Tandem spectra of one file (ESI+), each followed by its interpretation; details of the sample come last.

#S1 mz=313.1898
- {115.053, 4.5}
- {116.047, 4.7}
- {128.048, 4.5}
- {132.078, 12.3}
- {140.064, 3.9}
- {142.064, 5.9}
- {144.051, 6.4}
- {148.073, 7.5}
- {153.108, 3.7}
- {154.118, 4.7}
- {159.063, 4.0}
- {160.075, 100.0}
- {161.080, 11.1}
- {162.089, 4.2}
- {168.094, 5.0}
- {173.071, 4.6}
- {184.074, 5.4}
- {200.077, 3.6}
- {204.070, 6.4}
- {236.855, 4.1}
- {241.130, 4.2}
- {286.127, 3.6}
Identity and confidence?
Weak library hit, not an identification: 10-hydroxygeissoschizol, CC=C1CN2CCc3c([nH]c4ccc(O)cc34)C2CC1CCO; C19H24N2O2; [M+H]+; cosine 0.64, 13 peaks. No confident formula. By mass alone: 160.075 C10H10NO+, 142.064 C10H8N+. It comes off at 727 s.

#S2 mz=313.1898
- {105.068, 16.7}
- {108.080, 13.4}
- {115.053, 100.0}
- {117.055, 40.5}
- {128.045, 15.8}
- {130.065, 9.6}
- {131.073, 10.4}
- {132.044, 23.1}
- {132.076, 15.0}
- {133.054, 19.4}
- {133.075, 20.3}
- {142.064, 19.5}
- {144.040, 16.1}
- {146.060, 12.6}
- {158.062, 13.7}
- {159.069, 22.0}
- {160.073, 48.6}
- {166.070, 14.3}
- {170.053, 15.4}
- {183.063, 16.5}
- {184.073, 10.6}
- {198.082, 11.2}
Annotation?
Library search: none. No confident formula. By mass alone: 133.075 C8H9N2+, 130.065 C9H8N+, 108.080 C7H10N+. It comes off at 728 s.

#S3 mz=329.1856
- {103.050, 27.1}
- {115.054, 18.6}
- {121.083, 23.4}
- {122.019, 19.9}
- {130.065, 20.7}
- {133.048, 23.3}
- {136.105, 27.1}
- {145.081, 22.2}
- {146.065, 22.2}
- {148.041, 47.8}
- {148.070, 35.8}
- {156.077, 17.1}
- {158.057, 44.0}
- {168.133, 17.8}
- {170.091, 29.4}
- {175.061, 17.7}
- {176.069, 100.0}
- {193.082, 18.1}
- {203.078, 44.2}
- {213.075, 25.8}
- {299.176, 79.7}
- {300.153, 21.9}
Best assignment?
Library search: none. No confident formula. By mass alone: 115.054 C9H7+, 103.050 C3H7N2O2+. It comes off at 728 s.

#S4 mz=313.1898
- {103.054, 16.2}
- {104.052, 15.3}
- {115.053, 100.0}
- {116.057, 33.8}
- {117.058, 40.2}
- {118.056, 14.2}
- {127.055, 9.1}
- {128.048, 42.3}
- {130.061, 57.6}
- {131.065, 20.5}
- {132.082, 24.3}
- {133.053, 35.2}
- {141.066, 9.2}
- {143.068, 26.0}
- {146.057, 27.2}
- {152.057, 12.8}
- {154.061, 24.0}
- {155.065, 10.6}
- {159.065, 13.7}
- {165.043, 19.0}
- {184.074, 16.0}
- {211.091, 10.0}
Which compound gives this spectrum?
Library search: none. No confident formula. By mass alone: 103.054 C8H7+. It comes off at 719 s.

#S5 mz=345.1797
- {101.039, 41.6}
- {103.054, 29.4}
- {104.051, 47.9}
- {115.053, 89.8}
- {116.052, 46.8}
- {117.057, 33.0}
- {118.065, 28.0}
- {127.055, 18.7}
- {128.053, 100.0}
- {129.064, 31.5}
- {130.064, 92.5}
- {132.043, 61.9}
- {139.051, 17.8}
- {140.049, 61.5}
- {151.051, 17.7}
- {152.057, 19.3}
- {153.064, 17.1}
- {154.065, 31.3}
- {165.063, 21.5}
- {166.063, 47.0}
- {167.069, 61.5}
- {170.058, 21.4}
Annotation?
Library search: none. No confident formula. By mass alone: 154.065 C11H8N+, 130.064 C9H8N+, 118.065 C8H8N+, 103.054 C8H7+. It comes off at 732 s.

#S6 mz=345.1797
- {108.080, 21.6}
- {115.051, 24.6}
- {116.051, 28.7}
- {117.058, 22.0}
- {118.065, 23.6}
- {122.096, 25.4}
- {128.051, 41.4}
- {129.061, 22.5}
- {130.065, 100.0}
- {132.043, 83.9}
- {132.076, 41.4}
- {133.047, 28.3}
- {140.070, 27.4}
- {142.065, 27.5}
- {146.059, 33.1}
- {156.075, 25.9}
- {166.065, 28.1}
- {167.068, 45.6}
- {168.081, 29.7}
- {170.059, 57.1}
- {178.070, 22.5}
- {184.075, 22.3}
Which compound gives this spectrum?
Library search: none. No confident formula. By mass alone: 166.065 C12H8N+, 142.065 C10H8N+, 140.070 C7H10NO2+, 130.065 C9H8N+, 122.096 C8H12N+, 118.065 C8H8N+, 108.080 C7H10N+. It comes off at 732 s.

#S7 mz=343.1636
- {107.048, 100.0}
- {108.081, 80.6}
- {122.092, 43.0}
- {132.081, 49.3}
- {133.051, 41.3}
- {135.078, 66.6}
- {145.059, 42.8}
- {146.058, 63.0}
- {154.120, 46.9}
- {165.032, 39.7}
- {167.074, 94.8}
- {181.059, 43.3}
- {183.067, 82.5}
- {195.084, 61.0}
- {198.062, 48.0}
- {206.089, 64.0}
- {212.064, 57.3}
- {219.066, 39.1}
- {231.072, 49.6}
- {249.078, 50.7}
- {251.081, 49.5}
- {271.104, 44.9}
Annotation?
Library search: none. No confident formula. By mass alone: 108.081 C7H10N+. It comes off at 721 s.

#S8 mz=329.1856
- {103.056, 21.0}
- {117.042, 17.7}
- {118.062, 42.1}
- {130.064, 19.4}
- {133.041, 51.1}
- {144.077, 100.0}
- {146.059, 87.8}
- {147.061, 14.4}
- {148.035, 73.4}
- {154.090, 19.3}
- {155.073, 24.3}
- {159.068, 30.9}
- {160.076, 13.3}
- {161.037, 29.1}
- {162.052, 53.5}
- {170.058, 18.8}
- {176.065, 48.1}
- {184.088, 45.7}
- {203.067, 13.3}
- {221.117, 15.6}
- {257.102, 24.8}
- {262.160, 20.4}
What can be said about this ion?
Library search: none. No confident formula. By mass alone: 146.059 C9H8NO+, 130.064 C9H8N+. It comes off at 729 s.

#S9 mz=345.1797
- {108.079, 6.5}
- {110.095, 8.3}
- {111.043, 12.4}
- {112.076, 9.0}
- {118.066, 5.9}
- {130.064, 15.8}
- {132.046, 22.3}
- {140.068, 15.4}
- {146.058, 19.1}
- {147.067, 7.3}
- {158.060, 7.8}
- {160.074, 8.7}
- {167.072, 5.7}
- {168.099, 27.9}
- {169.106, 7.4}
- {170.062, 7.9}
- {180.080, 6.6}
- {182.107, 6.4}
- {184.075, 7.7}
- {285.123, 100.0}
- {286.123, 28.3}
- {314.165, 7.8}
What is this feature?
Best ion formula, uncertain: C19H25N2O4+. Estimated probability 0.64. It comes off at 731 s.
Peak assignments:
108.079 C7H10N+
111.043 C6H7O2+
112.076 C6H10NO+
130.064 C9H8N+
158.060 C10H8NO+
160.074 C10H10NO+
180.080 C13H10N+
184.075 C12H10NO+
285.123 C16H17N2O3+ loss of C3H8O

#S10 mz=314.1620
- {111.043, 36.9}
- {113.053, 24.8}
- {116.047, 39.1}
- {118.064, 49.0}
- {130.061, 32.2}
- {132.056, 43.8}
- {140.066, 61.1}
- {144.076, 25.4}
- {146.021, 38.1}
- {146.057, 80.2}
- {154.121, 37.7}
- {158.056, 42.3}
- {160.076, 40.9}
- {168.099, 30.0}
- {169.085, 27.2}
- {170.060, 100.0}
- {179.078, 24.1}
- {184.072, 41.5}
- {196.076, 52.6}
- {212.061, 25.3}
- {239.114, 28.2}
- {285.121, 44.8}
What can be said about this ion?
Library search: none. No confident formula. By mass alone: 144.076 C5H10N3O2+, 118.064 C8H8N+, 111.043 C6H7O2+. It comes off at 733 s.

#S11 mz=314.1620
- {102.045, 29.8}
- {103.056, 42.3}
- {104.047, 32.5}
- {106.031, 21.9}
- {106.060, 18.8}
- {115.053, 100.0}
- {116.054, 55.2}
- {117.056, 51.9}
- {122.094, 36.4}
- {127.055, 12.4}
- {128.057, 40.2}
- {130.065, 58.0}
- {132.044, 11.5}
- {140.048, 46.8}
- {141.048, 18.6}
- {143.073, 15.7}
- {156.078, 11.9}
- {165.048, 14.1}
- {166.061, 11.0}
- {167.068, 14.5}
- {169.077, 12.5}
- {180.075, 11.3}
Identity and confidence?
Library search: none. No confident formula. By mass alone: 130.065 C9H8N+. It comes off at 734 s.

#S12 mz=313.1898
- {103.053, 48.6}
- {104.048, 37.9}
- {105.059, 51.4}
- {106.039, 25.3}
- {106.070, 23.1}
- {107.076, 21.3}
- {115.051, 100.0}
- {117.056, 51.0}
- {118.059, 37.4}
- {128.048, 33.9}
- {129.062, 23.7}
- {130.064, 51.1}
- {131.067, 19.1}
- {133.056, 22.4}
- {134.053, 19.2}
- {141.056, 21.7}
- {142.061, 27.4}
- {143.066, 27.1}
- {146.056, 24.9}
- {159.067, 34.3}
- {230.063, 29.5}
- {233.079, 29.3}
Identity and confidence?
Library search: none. No confident formula. By mass alone: 130.064 C9H8N+, 106.039 C5H4N3+. It comes off at 724 s.

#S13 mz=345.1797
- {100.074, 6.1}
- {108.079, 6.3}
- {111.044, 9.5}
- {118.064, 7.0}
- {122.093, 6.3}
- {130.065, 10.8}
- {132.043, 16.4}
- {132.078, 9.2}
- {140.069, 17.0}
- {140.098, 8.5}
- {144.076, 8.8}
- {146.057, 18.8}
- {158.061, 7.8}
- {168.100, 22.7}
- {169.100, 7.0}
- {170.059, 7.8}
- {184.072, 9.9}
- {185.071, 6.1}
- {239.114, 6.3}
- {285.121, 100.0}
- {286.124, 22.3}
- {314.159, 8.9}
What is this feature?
Best ion formula, uncertain: C19H25N2O4+. Estimated probability 0.64. It comes off at 736 s.
Peak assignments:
111.044 C6H7O2+
118.064 C8H8N+
130.065 C9H8N+
170.059 C11H8NO+
185.071 C11H9N2O+
285.121 C16H17N2O3+ loss of C3H8O

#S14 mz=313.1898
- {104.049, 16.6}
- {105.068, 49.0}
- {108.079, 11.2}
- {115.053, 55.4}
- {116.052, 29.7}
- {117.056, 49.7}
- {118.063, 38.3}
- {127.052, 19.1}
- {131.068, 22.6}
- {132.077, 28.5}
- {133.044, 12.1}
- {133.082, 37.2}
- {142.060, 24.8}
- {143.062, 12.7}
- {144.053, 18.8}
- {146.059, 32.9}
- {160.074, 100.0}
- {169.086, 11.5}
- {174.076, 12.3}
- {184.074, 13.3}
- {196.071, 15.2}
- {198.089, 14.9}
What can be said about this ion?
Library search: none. No confident formula. By mass alone: 115.053 C9H7+, 104.049 C7H6N+. It comes off at 718 s.

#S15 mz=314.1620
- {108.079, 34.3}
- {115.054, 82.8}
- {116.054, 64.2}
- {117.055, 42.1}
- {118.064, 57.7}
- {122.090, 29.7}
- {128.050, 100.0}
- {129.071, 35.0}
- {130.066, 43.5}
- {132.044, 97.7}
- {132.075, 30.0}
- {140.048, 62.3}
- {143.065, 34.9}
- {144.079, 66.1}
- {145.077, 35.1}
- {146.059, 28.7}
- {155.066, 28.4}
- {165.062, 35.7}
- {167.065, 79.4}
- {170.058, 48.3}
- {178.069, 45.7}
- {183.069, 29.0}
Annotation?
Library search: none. No confident formula. By mass alone: 115.054 C9H7+. It comes off at 734 s.

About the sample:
Organism: Mostuea brunonis
MS platform: Agilent 6530 QTOF
Preparation in this study: Stem alkaloid extract analysed on an Agilent 6530 QTOF.
Study design: Alkaloid extract of Mostuea brunonis stems was profiled by LC-MS to characterize its alkaloids, including sarpagane-type.
Method: Agilent 6530 QTOF
Material: stem
Extract: alkaloid extract
Project: Mostuea brunonis stem alkaloid extract
Keywords: Alkaloid, sarpagane, Gelsemiaceae
Accession: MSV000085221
